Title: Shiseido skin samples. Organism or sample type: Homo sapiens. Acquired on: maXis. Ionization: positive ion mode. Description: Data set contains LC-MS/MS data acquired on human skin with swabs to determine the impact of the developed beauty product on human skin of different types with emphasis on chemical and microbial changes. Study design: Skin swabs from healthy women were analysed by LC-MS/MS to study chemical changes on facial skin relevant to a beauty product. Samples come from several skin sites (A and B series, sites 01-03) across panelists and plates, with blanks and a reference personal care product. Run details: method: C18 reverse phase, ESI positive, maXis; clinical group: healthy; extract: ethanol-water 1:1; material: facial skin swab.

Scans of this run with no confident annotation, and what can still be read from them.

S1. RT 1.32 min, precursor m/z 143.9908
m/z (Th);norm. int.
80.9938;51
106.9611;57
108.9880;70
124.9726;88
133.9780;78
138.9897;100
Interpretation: Likely inorganic or metal-containing ion. A better scan would help confirm this.

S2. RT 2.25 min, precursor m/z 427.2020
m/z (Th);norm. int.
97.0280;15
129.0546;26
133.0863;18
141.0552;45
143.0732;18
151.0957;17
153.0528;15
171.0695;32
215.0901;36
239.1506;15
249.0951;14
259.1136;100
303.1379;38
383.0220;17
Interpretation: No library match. No formula scored well.

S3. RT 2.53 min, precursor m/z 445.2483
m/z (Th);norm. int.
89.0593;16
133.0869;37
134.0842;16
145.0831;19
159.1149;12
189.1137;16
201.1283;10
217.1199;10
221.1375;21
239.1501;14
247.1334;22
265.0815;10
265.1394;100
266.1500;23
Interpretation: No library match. No formula scored well. Low-mass fragments fit 89.0593 C4H9O2+.

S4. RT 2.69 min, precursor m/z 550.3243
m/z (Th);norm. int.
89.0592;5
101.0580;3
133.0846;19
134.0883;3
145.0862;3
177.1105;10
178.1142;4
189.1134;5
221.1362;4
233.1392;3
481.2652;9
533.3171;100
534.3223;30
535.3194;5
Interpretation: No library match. Candidate ion formulas, none certain: C26H48NO11+ 0.13. Low-mass fragments fit 89.0592 C4H9O2+.

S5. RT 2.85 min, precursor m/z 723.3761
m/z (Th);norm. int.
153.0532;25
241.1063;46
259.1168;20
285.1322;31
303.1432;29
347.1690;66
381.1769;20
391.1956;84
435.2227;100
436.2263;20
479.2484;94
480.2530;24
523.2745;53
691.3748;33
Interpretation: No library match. Candidate ion formulas, none certain: C41H55O11+ 0.25.

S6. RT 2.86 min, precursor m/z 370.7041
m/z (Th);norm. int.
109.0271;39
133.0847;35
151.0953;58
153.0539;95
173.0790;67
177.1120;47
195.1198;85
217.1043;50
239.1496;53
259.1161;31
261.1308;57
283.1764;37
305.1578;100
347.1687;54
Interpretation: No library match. No formula scored well.

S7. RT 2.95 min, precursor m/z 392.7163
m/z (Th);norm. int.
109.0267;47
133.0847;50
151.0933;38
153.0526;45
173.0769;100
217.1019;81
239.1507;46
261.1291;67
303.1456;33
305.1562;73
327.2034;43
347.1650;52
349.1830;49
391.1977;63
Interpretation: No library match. No formula scored well.

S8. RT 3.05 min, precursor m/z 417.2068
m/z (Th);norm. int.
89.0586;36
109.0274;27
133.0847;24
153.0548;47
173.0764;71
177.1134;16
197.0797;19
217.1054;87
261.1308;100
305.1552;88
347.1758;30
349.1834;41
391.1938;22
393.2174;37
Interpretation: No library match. Candidate ion formulas, none certain: C19H33N2O6S+ 0.10. Low-mass fragments fit 89.0586 C4H9O2+.
